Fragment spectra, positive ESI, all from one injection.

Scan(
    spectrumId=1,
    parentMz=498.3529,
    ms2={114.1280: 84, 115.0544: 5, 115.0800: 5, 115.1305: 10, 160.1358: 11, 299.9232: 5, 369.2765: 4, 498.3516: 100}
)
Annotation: By mass alone: 115.0544 C9H7+, 114.1280 C7H16N+. Ranked ion formulas (unconfirmed): C26H48N3O6+ 0.10. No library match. RT 180 s.

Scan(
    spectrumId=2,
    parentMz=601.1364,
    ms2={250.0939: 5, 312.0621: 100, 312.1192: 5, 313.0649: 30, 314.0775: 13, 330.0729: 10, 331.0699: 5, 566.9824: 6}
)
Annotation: Ion C36H22N2NaO6+, likely [2M+Na]+ of C18H11NO3; structure open. Another ion of the same compound would help confirm this. Confidence 0.89. RT 185 s.
Peak assignments: m/z 312.0621 C18H11NNaO3+ | m/z 314.0775 C18H13NNaO3+ | m/z 330.0729 C18H13NNaO4+ | m/z 331.0699 C19H11N2O4+

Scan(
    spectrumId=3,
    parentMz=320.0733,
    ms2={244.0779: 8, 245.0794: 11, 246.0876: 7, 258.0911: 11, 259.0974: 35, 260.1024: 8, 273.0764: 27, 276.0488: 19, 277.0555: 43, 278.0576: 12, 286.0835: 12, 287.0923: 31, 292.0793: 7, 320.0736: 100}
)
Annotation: Ranked ion formulas (unconfirmed): C19H14NO2S+ 0.27. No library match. RT 277 s.

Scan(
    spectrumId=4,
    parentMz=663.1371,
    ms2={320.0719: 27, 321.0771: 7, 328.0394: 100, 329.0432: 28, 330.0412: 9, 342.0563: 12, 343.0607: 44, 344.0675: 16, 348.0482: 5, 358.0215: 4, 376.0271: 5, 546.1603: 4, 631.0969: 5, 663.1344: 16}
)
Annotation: Ranked ion formulas (unconfirmed): C20H32N4O19P+ 0.15. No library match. RT 278 s.

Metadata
Species named by the depositors: Alcyonacea
Acquired on: maXis 4G
Preparation in this study: Extracts analysed on a maXis 4G Q-TOF mass spectrometer.
Method: maXis 4G, LC-MS/MS
Title: SIO coral
MassIVE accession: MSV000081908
